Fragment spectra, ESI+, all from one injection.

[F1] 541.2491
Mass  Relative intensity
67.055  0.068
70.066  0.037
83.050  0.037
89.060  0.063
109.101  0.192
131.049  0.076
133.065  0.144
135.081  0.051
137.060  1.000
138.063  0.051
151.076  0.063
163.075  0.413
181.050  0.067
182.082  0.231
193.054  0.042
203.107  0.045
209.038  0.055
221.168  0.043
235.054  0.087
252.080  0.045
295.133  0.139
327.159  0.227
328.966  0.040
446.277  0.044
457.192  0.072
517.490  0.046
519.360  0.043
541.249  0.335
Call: Fragments with one fitting formula: 151.076 C9H11O2+, 137.060 C8H9O2+, 135.081 C9H11O+, 109.101 C8H13+, 89.060 C4H9O2+, 67.055 C5H7+. No confident formula. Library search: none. RT 2.9 min.

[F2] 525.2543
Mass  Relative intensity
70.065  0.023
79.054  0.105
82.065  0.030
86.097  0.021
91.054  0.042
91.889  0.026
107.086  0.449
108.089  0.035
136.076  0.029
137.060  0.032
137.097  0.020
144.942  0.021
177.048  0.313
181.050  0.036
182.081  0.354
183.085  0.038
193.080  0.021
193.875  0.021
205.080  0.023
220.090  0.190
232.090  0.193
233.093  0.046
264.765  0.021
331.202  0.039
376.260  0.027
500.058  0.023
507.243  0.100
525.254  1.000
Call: Best ion formula, uncertain: C28H37N4O4S+. A better scan would help confirm this. RT 3.1 min.
Peak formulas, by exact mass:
70.065 C4H8N+
79.054 C6H7+
82.065 C5H8N+
86.097 C5H12N+
91.054 C7H7+
107.086 C8H11+
136.076 C8H10NO+
137.060 C8H9O2+
137.097 C9H13O+
177.048 C9H9N2S+
181.050 C9H9O4+
182.081 C9H12NO3+
193.080 C10H13N2S+
205.080 C11H13N2S+
220.090 C11H14N3S+
232.090 C12H14N3S+
331.202 C19H27N2O3+ loss of C9H10N2OS
507.243 C28H35N4O3S+ loss of H2O
525.254 C28H37N4O4S+ (precursor)

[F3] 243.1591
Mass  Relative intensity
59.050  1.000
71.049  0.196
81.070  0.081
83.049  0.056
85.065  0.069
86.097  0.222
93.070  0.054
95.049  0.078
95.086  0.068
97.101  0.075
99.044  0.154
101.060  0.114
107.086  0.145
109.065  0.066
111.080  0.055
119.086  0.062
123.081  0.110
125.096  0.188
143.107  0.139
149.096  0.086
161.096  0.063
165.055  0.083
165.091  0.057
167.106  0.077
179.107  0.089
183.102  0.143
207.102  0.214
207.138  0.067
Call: Fragments with one fitting formula: 143.107 C8H15O2+, 125.096 C8H13O+, 123.081 C8H11O+, 111.080 C7H11O+, 109.065 C7H9O+, 107.086 C8H11+, 101.060 C5H9O2+, 99.044 C5H7O2+, 97.101 C7H13+, 95.086 C7H11+, 95.049 C6H7O+, 93.070 C7H9+, 86.097 C5H12N+, 85.065 C5H9O+, 83.049 C5H7O+, 81.070 C6H9+, 71.049 C4H7O+, 59.050 C3H7O+. Often a marker: 86.097 (leucine or isoleucine immonium); isomers are possible. No confident formula. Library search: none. RT 2.8 min.

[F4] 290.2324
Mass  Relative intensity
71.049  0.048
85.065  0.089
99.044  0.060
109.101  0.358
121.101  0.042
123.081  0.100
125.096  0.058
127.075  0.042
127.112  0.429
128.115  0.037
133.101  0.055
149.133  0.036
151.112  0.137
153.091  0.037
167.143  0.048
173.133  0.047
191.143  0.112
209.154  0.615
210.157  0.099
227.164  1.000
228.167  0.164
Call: Likely formula C15H28O4 ([M+NH4]+, ion C15H32NO4+). RT 2.9 min.
Peak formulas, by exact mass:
71.049 C4H7O+
85.065 C5H9O+
99.044 C5H7O2+ loss of C10H25NO2
109.101 C8H13+ loss of C7H19NO4
121.101 C9H13+ loss of C6H19NO4
123.081 C8H11O+ loss of C7H21NO3
125.096 C8H13O+ loss of C7H19NO3
127.075 C7H11O2+ loss of C8H21NO2
127.112 C8H15O+ loss of C7H17NO3
133.101 C10H13+ loss of C5H19NO4
151.112 C10H15O+ loss of C5H17NO3
173.133 C13H17+ loss of C2H15NO4
191.143 C13H19O+ loss of C2H13NO3
209.154 C13H21O2+ loss of C2H11NO2
227.164 C13H23O3+ loss of C2H9NO

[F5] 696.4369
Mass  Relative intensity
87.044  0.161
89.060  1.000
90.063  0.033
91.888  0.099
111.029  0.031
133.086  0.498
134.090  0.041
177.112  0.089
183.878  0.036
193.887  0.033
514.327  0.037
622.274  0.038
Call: [M+NH4]+ of C30H62O16, probably HO-PEG15-OH, OCCOCCOCCOCCOCCOCCOCCOCCOCCOCCOCCOCCOCCOCCOCCO. Likely class: Organooxygen compounds. RT 2.9 min.
Possible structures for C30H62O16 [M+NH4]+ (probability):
HO-PEG15-OH, OCCOCCOCCOCCOCCOCCOCCOCCOCCOCCOCCOCCOCCOCCOCCO (87%)
other (13%)
Peak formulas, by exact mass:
87.044 C4H7O2+
89.060 C4H9O2+ (piece *CCOCCO)
133.086 C6H13O3+ (piece *CCOCCOCCO)
177.112 C8H17O4+ (piece *CCOCCOCCOCCO)

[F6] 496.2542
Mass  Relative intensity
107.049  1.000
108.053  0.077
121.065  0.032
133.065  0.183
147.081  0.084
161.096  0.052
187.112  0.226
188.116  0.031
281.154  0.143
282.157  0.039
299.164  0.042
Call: [M+NH4]+ of C25H34O9; a weak lead is OCC1OC(OC(CCc2ccc(O)cc2)CC(O)CCc2ccc(O)cc2)C(O)C(O)C1O or something close to it. RT 3.1 min.
Possible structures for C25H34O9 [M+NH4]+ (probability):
OCC1OC(OC(CCc2ccc(O)cc2)CC(O)CCc2ccc(O)cc2)C(O)C(O)C1O (52%)
OCC1OC(OC(CCc2ccc(O)cc2)C(O)CCCc2ccc(O)cc2)C(O)C(O)C1O (6%)
other (42%)
Peak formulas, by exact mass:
107.049 C7H7O+
133.065 C9H9O+
147.081 C10H11O+
161.096 C11H13O+
187.112 C13H15O+
299.164 C19H23O3+ loss of C6H15NO6

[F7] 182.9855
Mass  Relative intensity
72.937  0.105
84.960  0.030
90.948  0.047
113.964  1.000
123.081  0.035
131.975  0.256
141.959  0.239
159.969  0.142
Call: Reads as inorganic or metal-containing ion. RT 3.0 min.

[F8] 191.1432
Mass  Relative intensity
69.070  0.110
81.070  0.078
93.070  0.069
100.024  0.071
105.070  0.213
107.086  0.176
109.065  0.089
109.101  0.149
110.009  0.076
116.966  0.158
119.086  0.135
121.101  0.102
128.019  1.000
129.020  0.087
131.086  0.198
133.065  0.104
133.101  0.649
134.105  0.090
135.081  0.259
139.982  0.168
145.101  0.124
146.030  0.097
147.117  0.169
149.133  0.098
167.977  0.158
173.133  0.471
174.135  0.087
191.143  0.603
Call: Composition C13H19O+; not identified further. RT 2.9 min.
Peak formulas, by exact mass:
69.070 C5H9+ loss of C8H10O
81.070 C6H9+ loss of C7H10O
93.070 C7H9+ loss of C6H10O
105.070 C8H9+ loss of C5H10O
107.086 C8H11+ loss of C5H8O
109.065 C7H9O+ loss of C6H10
109.101 C8H13+ loss of C5H6O
119.086 C9H11+ loss of C4H8O
121.101 C9H13+ loss of C4H6O
131.086 C10H11+ loss of C3H8O
133.065 C9H9O+ loss of C4H10
133.101 C10H13+ loss of C3H6O
135.081 C9H11O+ loss of C4H8
145.101 C11H13+ loss of C2H6O
147.117 C11H15+ loss of C2H4O
149.133 C11H17+ loss of C2H2O
173.133 C13H17+ loss of H2O
191.143 C13H19O+ (precursor)

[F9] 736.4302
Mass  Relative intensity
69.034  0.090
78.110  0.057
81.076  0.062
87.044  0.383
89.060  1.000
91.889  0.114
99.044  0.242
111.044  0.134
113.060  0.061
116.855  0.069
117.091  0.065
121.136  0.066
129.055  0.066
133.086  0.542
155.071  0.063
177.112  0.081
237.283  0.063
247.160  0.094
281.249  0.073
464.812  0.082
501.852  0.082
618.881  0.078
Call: Likely formula C32H62O17 ([M+NH4]+, ion C32H66NO17+). RT 2.9 min.
Possible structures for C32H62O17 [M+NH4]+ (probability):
OCCOCCOCCOCCOCCOCCOCCOC1COC2C(OCCOCCOCCOCCOCCOCCO)COC12 (in silico) (12%)
other (88%)
Peak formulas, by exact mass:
69.034 C4H5O+
87.044 C4H7O2+
89.060 C4H9O2+
99.044 C5H7O2+
111.044 C6H7O2+
113.060 C6H9O2+
117.091 C6H13O2+
129.055 C6H9O3+
133.086 C6H13O3+
155.071 C8H11O3+
177.112 C8H17O4+
281.249 C18H33O2+

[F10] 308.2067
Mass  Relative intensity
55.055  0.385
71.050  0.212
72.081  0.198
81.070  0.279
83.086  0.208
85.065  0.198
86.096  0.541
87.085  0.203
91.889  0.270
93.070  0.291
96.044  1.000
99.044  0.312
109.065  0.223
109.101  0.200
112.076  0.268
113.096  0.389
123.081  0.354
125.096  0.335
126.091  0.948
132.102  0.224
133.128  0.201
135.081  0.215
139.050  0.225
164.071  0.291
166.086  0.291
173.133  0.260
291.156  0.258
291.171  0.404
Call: Best ion formula, uncertain: C14H30NO6+. RT 2.9 min.
Peak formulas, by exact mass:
55.055 C4H7+
71.050 C4H7O+
72.081 C4H10N+
81.070 C6H9+
83.086 C6H11+
85.065 C5H9O+
86.096 C5H12N+
93.070 C7H9+
96.044 C5H6NO+
99.044 C5H7O2+
109.065 C7H9O+ loss of C7H21NO5
109.101 C8H13+ loss of C6H17NO6
112.076 C6H10NO+ loss of C8H20O5
113.096 C7H13O+ loss of C7H17NO5
123.081 C8H11O+ loss of C6H19NO5
125.096 C8H13O+ loss of C6H17NO5
126.091 C7H12NO+ loss of C7H18O5
132.102 C6H14NO2+ loss of C8H16O4
135.081 C9H11O+ loss of C5H19NO5
164.071 C9H10NO2+ loss of C5H20O4
166.086 C9H12NO2+ loss of C5H18O4
173.133 C13H17+ loss of CH13NO6

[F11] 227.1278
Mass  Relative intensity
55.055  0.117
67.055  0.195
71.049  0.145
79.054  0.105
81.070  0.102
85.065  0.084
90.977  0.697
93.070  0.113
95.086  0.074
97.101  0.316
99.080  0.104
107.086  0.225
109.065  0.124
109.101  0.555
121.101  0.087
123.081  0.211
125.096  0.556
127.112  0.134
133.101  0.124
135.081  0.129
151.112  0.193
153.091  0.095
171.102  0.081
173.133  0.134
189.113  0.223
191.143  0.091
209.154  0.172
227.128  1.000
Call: Composition C12H19O4+; not identified further. May be an in-source fragment. RT 2.9 min.
Peak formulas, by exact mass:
55.055 C4H7+ loss of C8H12O4
67.055 C5H7+ loss of C7H12O4
71.049 C4H7O+ loss of C8H12O3
79.054 C6H7+ loss of C6H12O4
81.070 C6H9+ loss of C6H10O4
85.065 C5H9O+ loss of C7H10O3
93.070 C7H9+ loss of C5H10O4
95.086 C7H11+ loss of C5H8O4
97.101 C7H13+ loss of C5H6O4
99.080 C6H11O+ loss of C6H8O3
107.086 C8H11+ loss of C4H8O4
109.065 C7H9O+ loss of C5H10O3
109.101 C8H13+ loss of C4H6O4
121.101 C9H13+ loss of C3H6O4
123.081 C8H11O+ loss of C4H8O3
125.096 C8H13O+ loss of C4H6O3
127.112 C8H15O+ loss of C4H4O3
133.101 C10H13+ loss of C2H6O4
135.081 C9H11O+ loss of C3H8O3
151.112 C10H15O+ loss of C2H4O3
153.091 C9H13O2+ loss of C3H6O2
171.102 C9H15O3+ loss of C3H4O
189.113 C9H17O4+ loss of C3H2
227.128 C12H19O4+ (precursor)

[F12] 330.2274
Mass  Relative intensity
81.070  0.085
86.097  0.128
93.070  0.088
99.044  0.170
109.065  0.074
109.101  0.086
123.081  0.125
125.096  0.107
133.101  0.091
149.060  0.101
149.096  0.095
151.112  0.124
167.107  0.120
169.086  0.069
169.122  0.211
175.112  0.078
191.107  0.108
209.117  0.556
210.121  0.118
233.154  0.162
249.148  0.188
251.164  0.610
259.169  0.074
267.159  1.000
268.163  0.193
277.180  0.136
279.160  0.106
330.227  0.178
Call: Likely formula C17H28O5 ([M+NH4]+, ion C17H32NO5+). RT 3.0 min.
Possible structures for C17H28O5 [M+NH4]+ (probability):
Arteether, CCOC1OC2OC3(C)CCC4C(C)CCC(C1C)C24OO3 (22%)
other (78%)
Peak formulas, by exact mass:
81.070 C6H9+
93.070 C7H9+
99.044 C5H7O2+
109.065 C7H9O+
109.101 C8H13+
123.081 C8H11O+
125.096 C8H13O+
133.101 C10H13+ loss of C7H19NO5
149.060 C9H9O2+ loss of C8H23NO3
149.096 C10H13O+ loss of C7H19NO4
151.112 C10H15O+ loss of C7H17NO4
167.107 C10H15O2+ loss of C7H17NO3
169.086 C9H13O3+ loss of C8H19NO2
169.122 C10H17O2+ loss of C7H15NO3
175.112 C12H15O+ loss of C5H17NO4
233.154 C15H21O2+ loss of C2H11NO3
249.148 C15H21O3+ loss of C2H11NO2
251.164 C15H23O3+ loss of C2H9NO2
259.169 C17H23O2+ loss of H9NO3
267.159 C15H23O4+ loss of C2H9NO
277.180 C17H25O3+ loss of 2 H2O + NH3
330.227 C17H32NO5+ (precursor)

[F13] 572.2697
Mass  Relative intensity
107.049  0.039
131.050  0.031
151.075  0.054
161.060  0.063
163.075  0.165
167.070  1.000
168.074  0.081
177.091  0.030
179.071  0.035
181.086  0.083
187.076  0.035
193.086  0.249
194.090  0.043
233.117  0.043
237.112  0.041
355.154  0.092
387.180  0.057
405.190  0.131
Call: [M+NH4]+ of C27H38O12; a weak lead is Ssioriside, COc1cc(CC(CO)C(COC2OCC(O)C(O)C2O)Cc2cc(OC)c(O)c(OC)c2)cc(OC)c1O or something close to it. Likely class: Lignan glycosides. RT 2.9 min.
Possible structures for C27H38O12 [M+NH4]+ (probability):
Ssioriside, COc1cc(CC(CO)C(COC2OCC(O)C(O)C2O)Cc2cc(OC)c(O)c(OC)c2)cc(OC)c1O (69%)
other (31%)
Peak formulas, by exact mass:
151.075 C9H11O2+
161.060 C10H9O2+
163.075 C10H11O2+
167.070 C9H11O3+
181.086 C10H13O3+
193.086 C11H13O3+
233.117 C14H17O3+
237.112 C13H17O4+
405.190 C22H29O7+ loss of C5H13NO5

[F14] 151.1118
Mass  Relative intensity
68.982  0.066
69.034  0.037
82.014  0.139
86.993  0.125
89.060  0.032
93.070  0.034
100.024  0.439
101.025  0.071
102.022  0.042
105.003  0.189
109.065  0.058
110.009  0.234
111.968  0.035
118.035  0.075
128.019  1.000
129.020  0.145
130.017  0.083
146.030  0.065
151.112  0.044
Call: Composition C10H15O+; not identified further. Much of the strong signal is not assigned to this ion. RT 2.9 min.

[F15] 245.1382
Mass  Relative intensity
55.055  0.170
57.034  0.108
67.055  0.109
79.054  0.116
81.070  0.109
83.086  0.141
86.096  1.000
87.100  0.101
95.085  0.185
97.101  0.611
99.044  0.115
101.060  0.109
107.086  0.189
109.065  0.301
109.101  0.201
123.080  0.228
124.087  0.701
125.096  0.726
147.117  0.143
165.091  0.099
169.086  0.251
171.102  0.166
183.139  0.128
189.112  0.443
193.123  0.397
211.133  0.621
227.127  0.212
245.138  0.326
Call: Precursor loses H2O to 227.127, C6H10O5 to 83.086. Fragments with one fitting formula: 171.102 C9H15O3+, 125.096 C8H13O+, 124.087 C6H10N3+, 123.080 C8H11O+, 109.101 C8H13+, 109.065 C7H9O+, 107.086 C8H11+, 101.060 C5H9O2+, 99.044 C5H7O2+, 97.101 C7H13+, 95.085 C7H11+, 86.096 C5H12N+, 83.086 C6H11+, 81.070 C6H9+, 79.054 C6H7+, 67.055 C5H7+, 57.034 C3H5O+, 55.055 C4H7+. Often a marker: 86.096 (leucine or isoleucine immonium); isomers are possible. No confident formula. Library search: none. RT 2.9 min.

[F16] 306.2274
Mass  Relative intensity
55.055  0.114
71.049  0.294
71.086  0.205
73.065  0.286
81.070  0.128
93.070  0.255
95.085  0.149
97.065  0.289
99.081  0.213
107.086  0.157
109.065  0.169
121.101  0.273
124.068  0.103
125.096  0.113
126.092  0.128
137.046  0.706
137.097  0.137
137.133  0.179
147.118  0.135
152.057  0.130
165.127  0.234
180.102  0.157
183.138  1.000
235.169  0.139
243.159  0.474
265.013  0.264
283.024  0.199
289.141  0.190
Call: Best ion formula, uncertain: C15H32NO5+. Another ion of the same compound would help confirm this. RT 3.0 min.
Peak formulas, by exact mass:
55.055 C4H7+
71.049 C4H7O+
71.086 C5H11+
73.065 C4H9O+
81.070 C6H9+
93.070 C7H9+
95.085 C7H11+
97.065 C6H9O+
99.081 C6H11O+
107.086 C8H11+ loss of C7H21NO5
109.065 C7H9O+ loss of C8H23NO4
121.101 C9H13+ loss of C6H19NO5
125.096 C8H13O+ loss of C7H19NO4
126.092 C7H12NO+ loss of C8H20O4
137.097 C9H13O+ loss of C6H19NO4
137.133 C10H17+ loss of C5H15NO5
147.118 C11H15+ loss of C4H17NO5
165.127 C11H17O+ loss of C4H15NO4
235.169 C15H23O2+ loss of H9NO3
243.159 C13H23O4+ loss of C2H9NO

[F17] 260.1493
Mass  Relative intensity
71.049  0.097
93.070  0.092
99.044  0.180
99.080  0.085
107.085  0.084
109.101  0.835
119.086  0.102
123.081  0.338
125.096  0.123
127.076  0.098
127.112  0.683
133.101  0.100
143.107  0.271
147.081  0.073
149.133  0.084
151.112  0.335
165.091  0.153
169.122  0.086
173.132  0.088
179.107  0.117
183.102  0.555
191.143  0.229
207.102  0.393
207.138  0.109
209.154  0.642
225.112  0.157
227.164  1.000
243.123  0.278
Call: Likely formula C12H18O5 ([M+NH4]+, ion C12H22NO5+). RT 2.8 min.
Peak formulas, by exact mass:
71.049 C4H7O+ loss of C8H15NO4
93.070 C7H9+ loss of C5H13NO5
99.044 C5H7O2+ loss of C7H15NO3
99.080 C6H11O+ loss of C6H11NO4
107.085 C8H11+ loss of C4H11NO5
109.101 C8H13+ loss of C4H9NO5
119.086 C9H11+ loss of C3H11NO5
123.081 C8H11O+ loss of C4H11NO4
125.096 C8H13O+ loss of C4H9NO4
127.076 C7H11O2+ loss of C5H11NO3
127.112 C8H15O+ loss of C4H7NO4
133.101 C10H13+ loss of C2H9NO5
143.107 C8H15O2+ loss of C4H7NO3
147.081 C10H11O+ loss of C2H11NO4
149.133 C11H17+ loss of CH5NO5
151.112 C10H15O+ loss of C2H7NO4
165.091 C10H13O2+ loss of C2H9NO3
169.122 C10H17O2+ loss of C2H5NO3
179.107 C11H15O2+ loss of CH7NO3
183.102 C10H15O3+ loss of C2H7NO2
207.102 C12H15O3+ loss of 2 H2O + NH3
225.112 C12H17O4+ loss of H2O + NH3
243.123 C12H19O5+ loss of NH3

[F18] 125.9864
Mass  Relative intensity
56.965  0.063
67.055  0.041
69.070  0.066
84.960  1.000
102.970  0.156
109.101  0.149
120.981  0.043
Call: Reads as calcium adduct ion (CaC3H4NO2+). RT 2.8 min.

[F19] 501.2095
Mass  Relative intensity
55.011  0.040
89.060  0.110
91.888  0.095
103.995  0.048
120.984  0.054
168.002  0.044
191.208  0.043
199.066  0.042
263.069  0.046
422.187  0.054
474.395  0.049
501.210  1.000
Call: Best ion formula, uncertain: C25H34NaO9+. A better scan would help confirm this. RT 3.1 min.

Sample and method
Sample origin: Homo sapiens
MS platform: Q Exactive
This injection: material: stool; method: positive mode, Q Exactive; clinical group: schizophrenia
Project: Schizophrenia and aging study
Tags: Metabolomics, Stool, LC/MS
Repository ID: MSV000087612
